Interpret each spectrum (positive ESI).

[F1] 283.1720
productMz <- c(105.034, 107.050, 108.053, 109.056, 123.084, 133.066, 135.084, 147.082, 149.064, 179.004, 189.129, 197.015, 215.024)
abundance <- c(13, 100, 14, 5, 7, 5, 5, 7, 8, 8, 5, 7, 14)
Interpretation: Tentative composition C19H23O2+. A better scan would help confirm this. Retention time: 246 s.

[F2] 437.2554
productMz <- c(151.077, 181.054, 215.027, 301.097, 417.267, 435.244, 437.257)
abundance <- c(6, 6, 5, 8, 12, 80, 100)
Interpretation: Tentative composition C22H38NaO7+. A better scan would help confirm this. Retention time: 252 s.

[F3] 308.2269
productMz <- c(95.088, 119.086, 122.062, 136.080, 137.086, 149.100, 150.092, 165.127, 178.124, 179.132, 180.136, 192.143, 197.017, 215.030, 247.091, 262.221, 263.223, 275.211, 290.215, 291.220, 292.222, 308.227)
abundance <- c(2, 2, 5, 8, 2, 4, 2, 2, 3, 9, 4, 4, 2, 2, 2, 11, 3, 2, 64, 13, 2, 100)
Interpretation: Precursor loses H2O to 290.215, CH2O2 to 262.221. Ranked ion formulas (unconfirmed): C15H34NO3S+ 0.09. Retention time: 255 s.

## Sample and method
Organism: Homo sapiens
MS platform: maXis
Preparation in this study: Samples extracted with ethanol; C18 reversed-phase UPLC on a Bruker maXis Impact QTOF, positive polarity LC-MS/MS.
Material: skin swab
Method: C18 RP-UPLC maXis Impact positive mode
Clinical group: healthy late preterm infant
Keywords: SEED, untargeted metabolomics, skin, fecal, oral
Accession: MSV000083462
